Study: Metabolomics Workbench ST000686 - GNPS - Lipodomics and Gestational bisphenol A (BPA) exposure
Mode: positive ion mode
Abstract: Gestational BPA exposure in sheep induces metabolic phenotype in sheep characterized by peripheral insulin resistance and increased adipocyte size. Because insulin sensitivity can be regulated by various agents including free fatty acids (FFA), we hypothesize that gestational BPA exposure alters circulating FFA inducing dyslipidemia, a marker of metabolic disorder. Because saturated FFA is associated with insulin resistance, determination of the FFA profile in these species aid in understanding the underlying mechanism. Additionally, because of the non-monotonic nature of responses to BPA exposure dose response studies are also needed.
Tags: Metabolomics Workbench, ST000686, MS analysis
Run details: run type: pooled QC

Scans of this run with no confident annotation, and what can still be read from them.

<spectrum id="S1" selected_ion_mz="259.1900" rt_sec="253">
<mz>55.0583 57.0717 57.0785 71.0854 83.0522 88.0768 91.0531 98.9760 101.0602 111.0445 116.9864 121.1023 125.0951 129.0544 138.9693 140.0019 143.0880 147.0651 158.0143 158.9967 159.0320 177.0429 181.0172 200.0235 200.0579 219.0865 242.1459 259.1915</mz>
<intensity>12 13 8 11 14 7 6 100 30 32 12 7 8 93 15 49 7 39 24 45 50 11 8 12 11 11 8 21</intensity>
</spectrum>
Ion C14H27O4+, likely [M+H]+ of C14H26O4; structure open.

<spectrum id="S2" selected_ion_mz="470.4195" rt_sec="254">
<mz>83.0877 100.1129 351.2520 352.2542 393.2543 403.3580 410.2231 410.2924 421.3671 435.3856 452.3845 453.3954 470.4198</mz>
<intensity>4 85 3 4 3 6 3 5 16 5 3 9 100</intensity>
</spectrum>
The ion is C28H56NO4+. A better scan would help confirm this.
Peak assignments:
  100.1129 C6H14N+
  403.3580 C27H47O2+ (loss of CH9NO2)
  421.3671 C27H49O3+ (loss of CH7NO)
  435.3856 C28H51O3+ (loss of H2O + NH3)
  453.3954 C28H53O4+ (loss of NH3)
  470.4198 C28H56NO4+ precursor
Candidates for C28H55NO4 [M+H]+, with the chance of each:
  5% CCCCCCCCCCCCCCCCCCOC(=O)C(CC(C)C)N(C)C(=O)OCC
  5% CCCCCCCCCCCCCCCCCOC(=O)C(CC(C)C)N(C)C(=O)OCCC
  4% CCCCCCCCCCCCCCCOC(=O)C(CC(C)C)N(C)C(=O)OCC(C)(C)C
  4% CCCCCCCCCCCCCCCCOC(=O)C(CC(C)C)N(C)C(=O)OCC(C)C
  3% CCCCCCCCCCCCCCCCOC(=O)C(CC(C)C)N(C)C(=O)OCCCC
  79% other

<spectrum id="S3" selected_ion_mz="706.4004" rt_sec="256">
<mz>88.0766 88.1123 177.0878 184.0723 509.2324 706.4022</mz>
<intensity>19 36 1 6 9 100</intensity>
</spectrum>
By mass alone: 88.1123 C5H14N+, 88.0766 C4H10NO+.

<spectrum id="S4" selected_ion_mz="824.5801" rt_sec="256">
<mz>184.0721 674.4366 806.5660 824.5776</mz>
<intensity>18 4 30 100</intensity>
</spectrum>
Tentatively the lipid PC O-38:6;O2 (C46H82NO9P, [M+H]+).
Peak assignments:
  184.0721 C5H15NO4P+
  674.4366 C35H65NO9P+
  806.5660 C46H81NO8P+ (loss of H2O)
  824.5776 C46H83NO9P+ precursor

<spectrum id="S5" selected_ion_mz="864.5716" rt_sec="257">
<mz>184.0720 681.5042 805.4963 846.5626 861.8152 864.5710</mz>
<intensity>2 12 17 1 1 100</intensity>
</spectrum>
Best ion formula, uncertain: C46H84NNaO10P+. Class: Glycerophospholipids.
Peak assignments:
  805.4963 C43H75NaO10P+ (loss of C3H9N)
  846.5626 C46H82NNaO9P+ (loss of H2O)
  864.5710 C46H84NNaO10P+ precursor

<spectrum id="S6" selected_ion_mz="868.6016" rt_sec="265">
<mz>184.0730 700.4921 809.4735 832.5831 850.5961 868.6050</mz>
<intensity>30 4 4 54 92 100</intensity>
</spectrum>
Precursor loses H2O to 850.5961, 2 H2O to 832.5831.

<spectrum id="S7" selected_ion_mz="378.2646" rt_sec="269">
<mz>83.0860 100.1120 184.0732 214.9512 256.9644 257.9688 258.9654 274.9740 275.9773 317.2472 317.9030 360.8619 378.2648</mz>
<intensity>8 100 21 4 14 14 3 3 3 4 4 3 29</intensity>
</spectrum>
Ion C22H36NO4+, likely [M+H]+ of C22H35NO4; structure open.
Peak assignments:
  83.0860 C6H11+
  100.1120 C6H14N+
  317.2472 C21H33O2+ (loss of CH3NO2)
  378.2648 C22H36NO4+ precursor
Candidates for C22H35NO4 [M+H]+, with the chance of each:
  16% CCCCCCCCOC(=O)c1ccccc1C(=O)OCCN(CC)CC
  84% other

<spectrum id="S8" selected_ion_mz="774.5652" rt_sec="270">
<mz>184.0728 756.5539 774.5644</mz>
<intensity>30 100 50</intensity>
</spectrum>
Probably PC 34:2;O, C42H80NO9P, as [M+H]+.
Peak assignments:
  184.0728 C5H15NO4P+
  756.5539 C42H79NO8P+ (loss of H2O)
  774.5644 C42H81NO9P+ precursor

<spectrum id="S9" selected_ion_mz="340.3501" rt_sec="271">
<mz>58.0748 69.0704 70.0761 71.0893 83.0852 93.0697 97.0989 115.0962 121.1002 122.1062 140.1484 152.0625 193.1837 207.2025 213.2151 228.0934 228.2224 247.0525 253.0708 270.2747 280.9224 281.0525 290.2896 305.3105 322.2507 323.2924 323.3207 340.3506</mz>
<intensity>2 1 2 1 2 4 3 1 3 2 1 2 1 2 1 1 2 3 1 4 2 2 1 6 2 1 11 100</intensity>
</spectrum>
By mass alone: 93.0697 C7H9+, 83.0852 C6H11+, 69.0704 C5H9+.

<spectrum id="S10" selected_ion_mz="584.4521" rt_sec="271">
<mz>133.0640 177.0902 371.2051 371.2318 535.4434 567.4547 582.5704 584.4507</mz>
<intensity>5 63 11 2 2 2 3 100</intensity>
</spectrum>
Ion C33H62NO7+, likely [M+NH4]+ of C33H58O7; structure open.
Peak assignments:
  133.0640 C9H9O+
  177.0902 C11H13O2+
  371.2051 C19H31O7+
  584.4507 C33H62NO7+ precursor
Candidates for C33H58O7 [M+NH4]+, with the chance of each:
  7% CCCCCCCCCCCCCCOCCOCCOCCOCCOCCOC(=O)c1ccc(CC)cc1 (in silico)
  3% CCCCCCCCCCCCCCOCCOCCOCCOCCOCCOC(=O)c1cc(C)cc(C)c1 (in silico)
  90% other

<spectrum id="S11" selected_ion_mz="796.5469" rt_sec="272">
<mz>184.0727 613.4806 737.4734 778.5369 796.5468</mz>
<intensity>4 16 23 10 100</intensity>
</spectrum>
Tentatively the lipid PC 34:2;O (C42H80NO9P, [M+Na]+). This ion alone may not settle the call.
Peak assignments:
  737.4734 C39H71NaO9P+ (loss of C3H9N)
  778.5369 C42H78NNaO8P+ (loss of H2O)
  796.5468 C42H80NNaO9P+ precursor

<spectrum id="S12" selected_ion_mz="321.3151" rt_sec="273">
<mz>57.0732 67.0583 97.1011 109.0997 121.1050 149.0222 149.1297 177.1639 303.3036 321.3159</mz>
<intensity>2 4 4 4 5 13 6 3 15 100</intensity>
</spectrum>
Ion C22H41O+, likely [M+H]+ of C22H40O; structure open.

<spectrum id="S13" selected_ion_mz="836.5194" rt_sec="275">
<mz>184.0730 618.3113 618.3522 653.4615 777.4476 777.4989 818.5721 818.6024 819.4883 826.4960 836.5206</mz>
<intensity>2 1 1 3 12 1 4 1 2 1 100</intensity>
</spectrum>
Precursor loses NH3 to 819.4883, C3H9N to 777.4476.

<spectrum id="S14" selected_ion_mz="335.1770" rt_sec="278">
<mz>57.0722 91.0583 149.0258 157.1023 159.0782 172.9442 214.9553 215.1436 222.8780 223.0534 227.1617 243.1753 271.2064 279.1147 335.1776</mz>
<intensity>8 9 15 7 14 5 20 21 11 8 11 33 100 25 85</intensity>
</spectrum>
Ranked ion formulas (unconfirmed): C20H28ClO2+ (54% of fragment height). Precursor loses C4H8 to 279.1147. By mass alone: 157.1023 C12H13+.

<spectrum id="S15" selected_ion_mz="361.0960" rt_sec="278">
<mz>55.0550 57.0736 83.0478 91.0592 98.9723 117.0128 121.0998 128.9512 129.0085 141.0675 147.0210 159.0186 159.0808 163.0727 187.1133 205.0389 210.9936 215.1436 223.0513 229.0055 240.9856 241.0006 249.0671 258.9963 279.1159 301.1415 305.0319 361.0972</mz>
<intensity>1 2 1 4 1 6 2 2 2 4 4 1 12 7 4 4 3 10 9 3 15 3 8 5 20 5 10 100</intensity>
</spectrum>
Precursor loses C4H8 to 305.0319. By mass alone: 55.0550 C4H7+.

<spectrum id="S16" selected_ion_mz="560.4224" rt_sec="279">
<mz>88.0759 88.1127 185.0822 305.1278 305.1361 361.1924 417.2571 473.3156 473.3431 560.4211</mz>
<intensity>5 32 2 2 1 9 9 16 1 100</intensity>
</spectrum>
By mass alone: 88.1127 C5H14N+, 88.0759 C4H10NO+.

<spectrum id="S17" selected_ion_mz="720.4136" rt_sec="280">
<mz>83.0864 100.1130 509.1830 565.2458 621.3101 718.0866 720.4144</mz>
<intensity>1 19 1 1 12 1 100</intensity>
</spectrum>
By mass alone: 100.1130 C6H14N+, 83.0864 C6H11+.

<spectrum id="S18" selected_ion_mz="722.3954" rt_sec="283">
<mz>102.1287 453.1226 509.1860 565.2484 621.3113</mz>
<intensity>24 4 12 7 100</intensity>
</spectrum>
Ranked ion formulas (unconfirmed): C34H60NO15+ (94% of fragment height). By mass alone: 102.1287 C6H16N+.

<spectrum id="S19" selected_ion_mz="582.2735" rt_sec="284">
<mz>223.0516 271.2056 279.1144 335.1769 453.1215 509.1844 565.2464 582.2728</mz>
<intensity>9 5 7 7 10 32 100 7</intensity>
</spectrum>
Best ion formula, uncertain: C29H46NO7P2+.
Peak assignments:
  223.0516 C11H12O3P+
  271.2056 C19H27O+
  453.1215 C21H27O7P2+
  509.1844 C25H35O7P2+ (loss of C4H11N)
  565.2464 C29H43O7P2+ (loss of NH3)
  582.2728 C29H46NO7P2+ precursor
